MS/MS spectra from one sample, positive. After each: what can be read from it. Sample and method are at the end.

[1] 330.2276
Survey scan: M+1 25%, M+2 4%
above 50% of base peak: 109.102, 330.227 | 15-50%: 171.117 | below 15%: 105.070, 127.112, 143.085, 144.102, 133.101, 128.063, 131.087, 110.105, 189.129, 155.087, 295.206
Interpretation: Ion formula probably C17H32NO5+. Elutes at 356 s. CE 15.
Peak assignments: m/z 105.070 C8H9+; m/z 109.102 C8H13+; m/z 127.112 C8H15O+; m/z 131.087 C10H11+; m/z 133.101 C10H13+; m/z 143.085 C11H11+; m/z 144.102 C7H14NO2+; m/z 155.087 C12H11+; m/z 171.117 C13H15+; m/z 330.227 C17H32NO5+ (precursor)

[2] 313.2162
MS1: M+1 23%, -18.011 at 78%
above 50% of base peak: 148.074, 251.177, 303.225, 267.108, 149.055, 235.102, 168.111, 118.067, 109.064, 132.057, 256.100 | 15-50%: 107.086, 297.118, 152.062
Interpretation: Ion formula probably C21H29O2+. Much of the strong signal is not assigned to this ion. Elutes at 358 s. CE 15.

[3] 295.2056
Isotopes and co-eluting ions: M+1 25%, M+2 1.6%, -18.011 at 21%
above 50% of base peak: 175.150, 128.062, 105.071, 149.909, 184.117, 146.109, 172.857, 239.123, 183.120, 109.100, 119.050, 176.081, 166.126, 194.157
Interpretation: Ion formula probably C21H27O+. Another ion of the same compound would help confirm this. Much of the strong signal is not assigned to this ion. Elutes at 358 s. CE 15.

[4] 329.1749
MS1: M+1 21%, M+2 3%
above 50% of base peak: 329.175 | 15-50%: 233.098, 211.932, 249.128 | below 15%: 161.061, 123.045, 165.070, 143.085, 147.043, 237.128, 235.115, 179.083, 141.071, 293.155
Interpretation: Likely formula C20H24O4 ([M+H]+, ion C20H25O4+). Elutes at 360 s. CE 15.
Peak assignments: m/z 123.045 C7H7O2+; m/z 141.071 C11H9+; m/z 143.085 C11H11+; m/z 147.043 C9H7O2+; m/z 161.061 C10H9O2+; m/z 165.070 C13H9+; m/z 233.098 C17H13O+ loss of C3H12O3; m/z 237.128 C17H17O+ loss of C3H8O3; m/z 249.128 C18H17O+ loss of C2H8O3; m/z 293.155 C20H21O2+ loss of 2 H2O; m/z 329.175 C20H25O4+ (precursor)

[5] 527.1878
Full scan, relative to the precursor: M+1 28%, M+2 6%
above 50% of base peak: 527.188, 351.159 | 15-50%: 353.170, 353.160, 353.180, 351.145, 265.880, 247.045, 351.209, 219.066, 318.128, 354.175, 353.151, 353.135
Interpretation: Ion formula probably C26H32NaO10+. Elutes at 361 s. CE 15.
Peak assignments: m/z 219.066 C12H11O4+; m/z 247.045 C9H11O8+; m/z 353.135 C19H22NaO5+; m/z 353.170 C20H26NaO4+; m/z 527.188 C26H32NaO10+ (precursor)

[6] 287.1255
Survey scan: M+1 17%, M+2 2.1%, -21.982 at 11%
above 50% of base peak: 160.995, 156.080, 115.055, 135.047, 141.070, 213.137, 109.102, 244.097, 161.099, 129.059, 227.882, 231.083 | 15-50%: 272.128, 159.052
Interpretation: Ion formula probably C15H20NaO4+. A better scan would help confirm this. Much of the strong signal is not assigned to this ion. Elutes at 363 s. CE 15.

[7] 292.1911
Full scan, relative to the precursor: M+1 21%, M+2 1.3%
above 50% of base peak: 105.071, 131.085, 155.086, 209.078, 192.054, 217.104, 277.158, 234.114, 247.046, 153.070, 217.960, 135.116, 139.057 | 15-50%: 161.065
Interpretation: Ion formula probably C17H26NO3+. Much of the strong signal is not assigned to this ion. Elutes at 366 s. CE 15.

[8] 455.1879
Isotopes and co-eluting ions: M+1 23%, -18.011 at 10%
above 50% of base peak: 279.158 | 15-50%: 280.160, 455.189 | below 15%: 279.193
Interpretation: Ion formula probably C22H31O10+. Another ion of the same compound would help confirm this. Elutes at 367 s. CE 15.
Peak assignments: m/z 279.158 C16H23O4+; m/z 279.193 C17H27O3+; m/z 455.189 C22H31O10+ (precursor)

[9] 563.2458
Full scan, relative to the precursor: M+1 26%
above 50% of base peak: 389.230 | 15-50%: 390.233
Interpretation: Ion formula probably C27H40NaO11+. Elutes at 370 s. CE 15.
Structure candidates for C27H40O11 [M+Na]+, most likely first: Tetrahydroaldosterone-3-glucuronide, CC12CCC(OC3OC(C(=O)O)C(O)C(O)C3O)CC1CCC1C2C2CC3(C(O)O2)C(C(=O)CO)CCC13 4%; CC12CCC(O)CC1CCC1C2C(=O)CC2(C)C1CCC2(O)C(=O)COC1OC(C(=O)O)C(O)C(O)C1O 3%; CC12CCC(OC3OC(C(=O)O)C(O)C(O)C3O)CC1CCC1C2C(=O)CC2(C)C1CCC2(O)C(=O)CO 3%; something else 90%

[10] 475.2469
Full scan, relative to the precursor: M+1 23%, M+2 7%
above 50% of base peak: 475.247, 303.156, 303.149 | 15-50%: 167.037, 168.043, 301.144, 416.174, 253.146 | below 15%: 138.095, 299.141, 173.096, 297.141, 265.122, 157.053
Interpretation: Likely formula C22H38N2O7S ([M+H]+, ion C22H39N2O7S+). A better scan would help confirm this. Elutes at 373 s. CE 15.
Structure candidates for C22H38N2O7S [M+H]+, most likely first: CCCCCC=CC(CC(=O)OC(CC(=O)[O-])C[N+](C)(C)C)SCC(NC(C)=O)C(=O)O (in silico) 12%; something else 88%
Peak assignments: m/z 167.037 C5H11O4S+; m/z 173.096 C12H13O+; m/z 253.146 C11H25O4S+; m/z 265.122 C10H21N2O4S+; m/z 301.144 C10H25N2O6S+; m/z 303.156 C13H23N2O6+; m/z 416.174 C19H30NO7S+ loss of C3H9N; m/z 475.247 C22H39N2O7S+ (precursor)

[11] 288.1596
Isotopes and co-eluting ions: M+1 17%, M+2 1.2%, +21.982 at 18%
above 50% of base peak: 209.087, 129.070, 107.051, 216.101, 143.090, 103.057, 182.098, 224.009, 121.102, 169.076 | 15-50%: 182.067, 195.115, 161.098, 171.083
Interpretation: Ion formula probably C17H22NO3+. A better scan would help confirm this. Much of the strong signal is not assigned to this ion. Elutes at 374 s. CE 15.

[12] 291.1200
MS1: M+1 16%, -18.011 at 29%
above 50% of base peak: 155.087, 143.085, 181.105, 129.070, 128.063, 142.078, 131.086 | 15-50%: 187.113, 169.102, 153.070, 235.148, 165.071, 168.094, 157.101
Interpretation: Ion formula probably C14H20NaO5+. Elutes at 375 s. CE 15.
Peak assignments: m/z 129.070 C10H9+; m/z 131.086 C10H11+; m/z 143.085 C11H11+; m/z 153.070 C12H9+; m/z 155.087 C12H11+; m/z 157.101 C12H13+; m/z 165.071 C13H9+; m/z 169.102 C13H13+; m/z 187.113 C13H15O+

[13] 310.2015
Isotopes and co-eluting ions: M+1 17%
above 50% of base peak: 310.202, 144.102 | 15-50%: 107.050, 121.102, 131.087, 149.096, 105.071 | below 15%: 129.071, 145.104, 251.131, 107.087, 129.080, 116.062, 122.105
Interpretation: Tentatively the lipid CAR 10:3 (C17H27NO4, [M+H]+). Elutes at 377 s. CE 15.
Peak assignments: m/z 105.071 C8H9+; m/z 107.050 C7H7O+; m/z 121.102 C9H13+; m/z 129.071 C10H9+; m/z 131.087 C10H11+; m/z 144.102 C7H14NO2+; m/z 149.096 C10H13O+; m/z 310.202 C17H28NO4+ (precursor)

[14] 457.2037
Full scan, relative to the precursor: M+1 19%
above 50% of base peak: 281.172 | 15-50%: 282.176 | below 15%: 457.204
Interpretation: Likely metal adduct ion. Elutes at 377 s. CE 15.

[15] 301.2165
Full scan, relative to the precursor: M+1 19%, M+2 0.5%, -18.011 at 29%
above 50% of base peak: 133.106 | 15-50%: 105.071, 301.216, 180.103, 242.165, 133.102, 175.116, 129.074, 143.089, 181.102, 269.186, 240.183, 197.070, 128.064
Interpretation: Ion formula probably C20H29O2+. Much of the strong signal is not assigned to this ion. Elutes at 378 s. CE 15.

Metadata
MS platform: Waters SYNAPT G2-S
